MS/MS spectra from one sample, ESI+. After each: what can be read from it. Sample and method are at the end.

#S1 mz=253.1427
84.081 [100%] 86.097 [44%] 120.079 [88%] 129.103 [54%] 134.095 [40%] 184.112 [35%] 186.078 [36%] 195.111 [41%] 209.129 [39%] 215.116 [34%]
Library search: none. No formula scored well. Small ions: 129.103 C6H13N2O+, 86.097 C5H12N+, 84.081 C5H10N+. Retention time: 1.7 min.

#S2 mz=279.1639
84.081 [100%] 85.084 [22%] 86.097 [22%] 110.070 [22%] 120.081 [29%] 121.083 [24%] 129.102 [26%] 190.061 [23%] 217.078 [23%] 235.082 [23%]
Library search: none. No formula scored well. Small ions: 120.081 C8H10N+, 86.097 C5H12N+, 84.081 C5H10N+. Retention time: 1.7 min.

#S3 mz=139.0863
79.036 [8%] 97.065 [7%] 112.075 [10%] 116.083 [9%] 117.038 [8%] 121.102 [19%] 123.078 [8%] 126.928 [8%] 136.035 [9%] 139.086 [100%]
Ion formula probably C7H11N2O+. A better scan would help confirm this. Retention time: 1.7 min.

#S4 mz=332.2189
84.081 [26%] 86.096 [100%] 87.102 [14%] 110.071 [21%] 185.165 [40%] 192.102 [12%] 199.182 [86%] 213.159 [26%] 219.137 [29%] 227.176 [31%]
Ion formula probably C15H30N3O5+. Confidence 0.84. Retention time: 1.7 min.
Ranked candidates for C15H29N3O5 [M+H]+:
Leu-Leu-Ser, CC(C)CC(N)C(=O)NC(CC(C)C)C(=O)NC(CO)C(=O)O (0.13)
Leu-Ile-Ser, CCC(C)C(NC(=O)C(N)CC(C)C)C(=O)NC(CO)C(=O)O (0.11)
Ile-Leu-Ser, CCC(C)C(N)C(=O)NC(CC(C)C)C(=O)NC(CO)C(=O)O (0.09)
Ile-Ile-Ser, CCC(C)C(N)C(=O)NC(C(=O)NC(CO)C(=O)O)C(C)CC (0.08)
Ile-Ser-Ile, CCC(C)C(N)C(=O)NC(CO)C(=O)NC(C(=O)O)C(C)CC (0.05)
something else (0.54)
Peak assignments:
m/z 227.176 C12H23N2O2+ loss of C3H7NO3
m/z 213.159 C11H21N2O2+ loss of C4H9NO3
m/z 185.165 C10H21N2O+ loss of C5H9NO4
m/z 110.071 C5H8N3+
m/z 86.096 C5H12N+
m/z 84.081 C5H10N+

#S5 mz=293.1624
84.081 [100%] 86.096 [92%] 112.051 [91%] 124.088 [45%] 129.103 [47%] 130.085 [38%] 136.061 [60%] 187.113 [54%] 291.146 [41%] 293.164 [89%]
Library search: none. Candidate ion formulas, none certain: C14H21N4O3+ (score 0.12, explains 59%). Small ions: 129.103 C6H13N2O+, 86.096 C5H12N+, 84.081 C5H10N+. Retention time: 1.7 min.

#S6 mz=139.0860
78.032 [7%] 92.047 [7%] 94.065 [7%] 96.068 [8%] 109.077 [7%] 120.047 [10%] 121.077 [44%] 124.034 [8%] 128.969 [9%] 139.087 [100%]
Composition C7H11N2O+; not identified further. A better scan would help confirm this. Retention time: 1.7 min.

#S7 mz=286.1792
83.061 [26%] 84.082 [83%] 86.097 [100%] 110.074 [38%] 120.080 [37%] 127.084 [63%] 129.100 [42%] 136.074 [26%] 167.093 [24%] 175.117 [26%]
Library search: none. No formula scored well. Small ions: 86.097 C5H12N+, 84.082 C5H10N+, 83.061 C4H7N2+. Retention time: 1.7 min.

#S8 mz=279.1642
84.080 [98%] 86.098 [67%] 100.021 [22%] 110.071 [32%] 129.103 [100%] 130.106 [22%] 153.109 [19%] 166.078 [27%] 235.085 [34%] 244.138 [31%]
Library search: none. No formula scored well. Small ions: 110.071 C5H8N3+, 84.080 C5H10N+. Retention time: 1.7 min.

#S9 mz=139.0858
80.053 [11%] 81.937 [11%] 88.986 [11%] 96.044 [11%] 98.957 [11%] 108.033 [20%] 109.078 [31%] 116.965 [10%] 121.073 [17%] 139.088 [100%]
Ion formula probably C7H11N2O+. A better scan would help confirm this. Retention time: 1.7 min.

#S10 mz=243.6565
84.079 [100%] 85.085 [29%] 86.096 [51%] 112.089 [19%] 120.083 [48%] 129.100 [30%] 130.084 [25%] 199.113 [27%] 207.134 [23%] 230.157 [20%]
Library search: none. No formula scored well. Retention time: 1.7 min.

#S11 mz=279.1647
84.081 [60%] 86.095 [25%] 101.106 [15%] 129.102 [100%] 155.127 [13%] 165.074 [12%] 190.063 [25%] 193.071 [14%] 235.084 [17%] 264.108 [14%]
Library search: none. No formula scored well. Small ions: 84.081 C5H10N+. Retention time: 1.8 min.

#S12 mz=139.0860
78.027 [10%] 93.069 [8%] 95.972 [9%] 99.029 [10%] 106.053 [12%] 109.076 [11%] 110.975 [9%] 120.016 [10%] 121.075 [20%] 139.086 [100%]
Composition C7H11N2O+; not identified further. A better scan would help confirm this. Retention time: 1.8 min.

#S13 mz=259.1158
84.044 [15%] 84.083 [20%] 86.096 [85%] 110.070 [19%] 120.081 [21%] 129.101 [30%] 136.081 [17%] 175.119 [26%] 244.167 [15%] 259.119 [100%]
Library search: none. No formula scored well. Small ions: 120.081 C8H10N+, 86.096 C5H12N+. Retention time: 1.8 min.

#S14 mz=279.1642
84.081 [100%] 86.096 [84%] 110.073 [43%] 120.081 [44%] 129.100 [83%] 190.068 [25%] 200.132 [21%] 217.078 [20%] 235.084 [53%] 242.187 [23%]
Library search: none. No formula scored well. Small ions: 120.081 C8H10N+, 86.096 C5H12N+, 84.081 C5H10N+. Retention time: 1.8 min.

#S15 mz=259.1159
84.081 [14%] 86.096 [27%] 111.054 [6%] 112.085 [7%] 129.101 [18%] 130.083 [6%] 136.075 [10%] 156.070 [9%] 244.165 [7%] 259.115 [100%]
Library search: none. No formula scored well. Small ions: 86.096 C5H12N+, 84.081 C5H10N+. Retention time: 1.8 min.

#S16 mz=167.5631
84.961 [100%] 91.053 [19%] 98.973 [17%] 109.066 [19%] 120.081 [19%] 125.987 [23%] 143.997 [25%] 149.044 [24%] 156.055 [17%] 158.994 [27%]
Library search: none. No formula scored well. Retention time: 1.8 min.

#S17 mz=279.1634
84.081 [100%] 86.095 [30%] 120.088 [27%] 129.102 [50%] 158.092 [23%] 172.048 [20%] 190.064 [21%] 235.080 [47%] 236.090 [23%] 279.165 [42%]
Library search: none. No formula scored well. Small ions: 84.081 C5H10N+. Retention time: 1.8 min.

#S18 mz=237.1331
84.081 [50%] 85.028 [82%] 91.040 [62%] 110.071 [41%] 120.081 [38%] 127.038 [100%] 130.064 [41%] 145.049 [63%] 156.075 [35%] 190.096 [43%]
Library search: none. No formula scored well. Small ions: 120.081 C8H10N+, 110.071 C5H8N3+, 91.040 C3H7O3+, 84.081 C5H10N+. Retention time: 1.8 min.

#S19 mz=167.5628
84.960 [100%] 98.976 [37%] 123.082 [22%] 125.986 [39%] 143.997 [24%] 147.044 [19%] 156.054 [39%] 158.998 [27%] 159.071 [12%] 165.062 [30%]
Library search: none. No formula scored well. Retention time: 1.8 min.

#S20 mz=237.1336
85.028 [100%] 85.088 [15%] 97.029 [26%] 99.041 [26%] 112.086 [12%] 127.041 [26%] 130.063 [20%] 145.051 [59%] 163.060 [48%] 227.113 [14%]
Ion formula probably C10H21O6+. Confidence 0.81. Retention time: 1.8 min.
Ranked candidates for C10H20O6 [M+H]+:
Butyl-a-glucopyranoside, CCCCOC1OC(CO)C(O)C(O)C1O (0.13)
2-(hydroxymethyl)-6-(2-methylpropoxy)oxane-3,4,5-triol, CC(C)COC1OC(CO)C(O)C(O)C1O (0.11)
2-butan-2-yloxy-6-(hydroxymethyl)oxane-3,4,5-triol, CCC(C)OC1OC(CO)C(O)C(O)C1O (0.06)
CC(C)(C)OC1OC(CO)C(O)C(O)C1O (in silico) (0.03)
something else (0.67)
Peak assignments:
m/z 163.060 C6H11O5+ loss of C4H10O
m/z 97.029 C5H5O2+ loss of C5H16O4
m/z 85.028 C4H5O2+ loss of C6H16O4

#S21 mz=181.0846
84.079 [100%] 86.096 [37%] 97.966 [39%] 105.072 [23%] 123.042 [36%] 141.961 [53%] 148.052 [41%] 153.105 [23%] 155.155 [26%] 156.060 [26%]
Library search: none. No formula scored well. Retention time: 1.8 min.

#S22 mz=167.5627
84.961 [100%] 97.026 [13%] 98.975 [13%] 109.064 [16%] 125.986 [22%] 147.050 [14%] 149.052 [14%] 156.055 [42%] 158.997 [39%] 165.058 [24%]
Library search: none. No formula scored well. Retention time: 1.8 min.

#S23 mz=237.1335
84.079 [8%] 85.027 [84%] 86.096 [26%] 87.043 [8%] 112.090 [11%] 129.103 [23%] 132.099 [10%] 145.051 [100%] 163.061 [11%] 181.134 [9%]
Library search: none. No formula scored well. Small ions: 129.103 C6H13N2O+, 86.096 C5H12N+. Retention time: 1.8 min.

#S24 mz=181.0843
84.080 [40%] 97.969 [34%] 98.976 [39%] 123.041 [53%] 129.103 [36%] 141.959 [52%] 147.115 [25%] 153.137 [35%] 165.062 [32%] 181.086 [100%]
Reads as inorganic or metal-containing ion. A better scan would help confirm this. Confidence 0.78. Retention time: 1.8 min.

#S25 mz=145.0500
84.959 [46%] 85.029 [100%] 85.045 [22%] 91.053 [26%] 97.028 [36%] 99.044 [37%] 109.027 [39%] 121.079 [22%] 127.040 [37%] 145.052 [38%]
Composition C6H9O4+; not identified further. Retention time: 1.8 min.

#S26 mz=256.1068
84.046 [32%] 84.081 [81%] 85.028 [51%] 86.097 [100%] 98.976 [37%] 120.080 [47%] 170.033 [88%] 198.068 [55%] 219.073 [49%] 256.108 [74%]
Ion formula probably C14H14N3O2+. May be an in-source fragment. Retention time: 1.8 min.

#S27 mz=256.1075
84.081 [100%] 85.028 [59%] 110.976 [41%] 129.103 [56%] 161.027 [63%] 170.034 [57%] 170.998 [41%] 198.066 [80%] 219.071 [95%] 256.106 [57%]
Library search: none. No formula scored well. Small ions: 129.103 C6H13N2O+, 85.028 C4H5O2+, 84.081 C5H10N+. Retention time: 1.9 min.

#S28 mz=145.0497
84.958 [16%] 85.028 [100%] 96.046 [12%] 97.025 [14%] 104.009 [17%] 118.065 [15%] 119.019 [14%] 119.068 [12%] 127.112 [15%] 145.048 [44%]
Composition C6H9O4+; not identified further. Retention time: 1.9 min.

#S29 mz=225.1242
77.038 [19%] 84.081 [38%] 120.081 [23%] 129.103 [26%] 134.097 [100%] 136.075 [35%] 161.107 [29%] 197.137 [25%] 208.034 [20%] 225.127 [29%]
Ion formula probably C11H17N2O3+. Confidence 0.88. Retention time: 1.9 min.
Peak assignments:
m/z 136.075 C8H10NO+ loss of C3H7NO2
m/z 134.097 C9H12N+ loss of C2H5NO3
m/z 129.103 C6H13N2O+ loss of C5H4O2
m/z 120.081 C8H10N+ loss of C3H7NO3
m/z 84.081 C5H10N+ loss of C6H7NO3
m/z 77.038 C6H5+ loss of C5H12N2O3

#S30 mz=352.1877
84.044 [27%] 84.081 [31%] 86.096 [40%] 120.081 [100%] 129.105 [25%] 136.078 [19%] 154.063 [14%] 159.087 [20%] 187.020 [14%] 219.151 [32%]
Ion formula probably C17H26N3O5+. Confidence 0.68. Retention time: 1.9 min.
Ranked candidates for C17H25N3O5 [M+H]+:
Phe-Ser-Val, CC(C)C(NC(=O)C(CO)NC(=O)C(N)Cc1ccccc1)C(=O)O (0.13)
Val-Phe-Ser, CC(C)C(N)C(=O)NC(Cc1ccccc1)C(=O)NC(CO)C(=O)O (0.09)
something else (0.78)
Peak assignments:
m/z 219.151 C13H19N2O+ loss of C4H7NO4
m/z 154.063 C8H10O3+•
m/z 120.081 C8H10N+
m/z 86.096 C5H12N+
m/z 84.081 C5H10N+
m/z 84.044 C4H6NO+

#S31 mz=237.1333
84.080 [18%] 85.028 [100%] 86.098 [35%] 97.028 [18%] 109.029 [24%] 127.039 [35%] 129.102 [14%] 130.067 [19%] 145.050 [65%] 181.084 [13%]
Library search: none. No formula scored well. Small ions: 84.080 C5H10N+. Retention time: 1.9 min.

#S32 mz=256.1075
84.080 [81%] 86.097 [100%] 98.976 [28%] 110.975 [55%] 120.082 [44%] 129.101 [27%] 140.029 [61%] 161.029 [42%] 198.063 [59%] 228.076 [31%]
Ion formula probably C14H14N3O2+. May be an in-source fragment. Retention time: 1.9 min.

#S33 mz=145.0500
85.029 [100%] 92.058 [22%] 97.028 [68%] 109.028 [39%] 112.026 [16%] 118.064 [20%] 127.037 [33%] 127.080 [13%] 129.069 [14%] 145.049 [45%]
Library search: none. No formula scored well. Losses from the precursor: 2 H2O to 109.028, C2H4O2 to 85.029. Small ions: 85.029 C4H5O2+. Retention time: 1.9 min.

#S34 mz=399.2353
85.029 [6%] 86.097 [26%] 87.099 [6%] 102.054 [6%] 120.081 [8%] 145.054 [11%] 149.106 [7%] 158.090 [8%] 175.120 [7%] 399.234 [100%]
C17H31N6O5+; most likely C17H30N6O5 as [M+H]+. No structure assigned. A better scan would help confirm this. Confidence 0.83. Retention time: 1.9 min.
Ranked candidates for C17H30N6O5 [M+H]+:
CC(C)CC(NC(=O)C1CCC(=O)N1)C(=O)NC(CCCN=C(N)N)C(=O)O (0.21)
Pyroglutamylisoleucylarginine, CCC(C)C(NC(=O)C1CCC(=O)N1)C(=O)NC(CCCN=C(N)N)C(=O)O (0.12)
something else (0.67)
Peak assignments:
m/z 399.234 C17H31N6O5+ precursor
m/z 175.120 C6H15N4O2+
m/z 120.081 C8H10N+
m/z 86.097 C5H12N+
m/z 85.029 C4H5O2+

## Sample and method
Species: Eggerthella lenta
Instrument: maXis
Preparation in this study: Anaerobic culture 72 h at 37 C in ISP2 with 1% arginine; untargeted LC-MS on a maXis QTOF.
Run details: strain: Valencia; time: 72 h; method: maXis; setting: anaerobic, 37 C; medium: ISP2 with 1% arginine
Study: UCSF E lenta cultures of 30 isolates
Keywords: culture
